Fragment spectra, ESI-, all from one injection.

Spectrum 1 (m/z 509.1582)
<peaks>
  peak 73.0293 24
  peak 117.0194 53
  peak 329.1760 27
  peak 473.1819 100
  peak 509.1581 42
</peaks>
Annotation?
Ion formula probably C25H30ClO9-. Estimated probability 0.68.
Peaks: 509.1581 precursor; 473.1819 C25H29O9- (loss of HCl); 329.1760 C20H25O4-; 117.0194 C4H5O4-; 73.0293 C3H5O2-

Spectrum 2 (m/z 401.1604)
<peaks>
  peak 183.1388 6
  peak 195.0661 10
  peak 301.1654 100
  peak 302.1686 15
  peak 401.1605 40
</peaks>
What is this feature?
Ion formula C22H25O7-; adduct and structure open. May be an in-source fragment. Some main peaks are unassigned, so the spectrum may be mixed.

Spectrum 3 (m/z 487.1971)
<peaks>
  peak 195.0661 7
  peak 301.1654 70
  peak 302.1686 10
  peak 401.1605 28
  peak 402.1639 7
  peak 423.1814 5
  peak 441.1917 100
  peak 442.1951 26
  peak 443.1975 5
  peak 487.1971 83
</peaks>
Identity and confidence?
Ion formula probably C26H31O9-. Estimated probability 0.81.
Peaks: 487.1971 precursor; 441.1917 C25H29O7- (loss of CH2O2); 423.1814 C25H27O6- (loss of CH2O2 + H2O); 401.1605 C22H25O7- (loss of C4H6O2); 301.1654 C15H25O6-; 195.0661 C10H11O4-

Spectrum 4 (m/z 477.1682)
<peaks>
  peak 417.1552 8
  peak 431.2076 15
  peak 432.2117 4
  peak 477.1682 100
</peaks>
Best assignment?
Ion formula C25H30ClO7-; adduct and structure open. A better scan would help confirm this.

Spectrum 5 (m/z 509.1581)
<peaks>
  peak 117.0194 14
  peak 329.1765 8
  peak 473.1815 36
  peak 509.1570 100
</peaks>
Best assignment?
Ion formula probably C25H30ClO9-. Estimated probability 0.68.
Peaks: 509.1570 precursor; 473.1815 C25H29O9- (loss of HCl); 329.1765 C20H25O4-; 117.0194 C4H5O4-

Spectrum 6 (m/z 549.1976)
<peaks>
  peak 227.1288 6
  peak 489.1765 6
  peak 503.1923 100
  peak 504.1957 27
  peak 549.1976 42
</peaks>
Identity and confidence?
Ion formula probably C27H33O12-. Estimated probability 0.77.
Peaks: 549.1976 precursor; 503.1923 C26H31O10- (loss of CH2O2); 489.1765 C25H29O10- (loss of C2H4O2); 227.1288 C12H19O4-

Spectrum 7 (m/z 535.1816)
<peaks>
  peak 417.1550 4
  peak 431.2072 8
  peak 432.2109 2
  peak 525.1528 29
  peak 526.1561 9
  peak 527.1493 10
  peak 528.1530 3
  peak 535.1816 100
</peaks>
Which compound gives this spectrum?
Ion formula C26H31O12-; adduct and structure open. A better scan would help confirm this.

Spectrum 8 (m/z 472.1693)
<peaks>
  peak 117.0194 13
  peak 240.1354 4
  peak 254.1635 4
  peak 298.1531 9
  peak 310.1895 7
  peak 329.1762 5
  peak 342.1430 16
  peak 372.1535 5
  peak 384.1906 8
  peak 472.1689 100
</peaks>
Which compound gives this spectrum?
Ion formula C25H27O9-; adduct and structure open. What was isolated is the M+1 isotope of that ion.
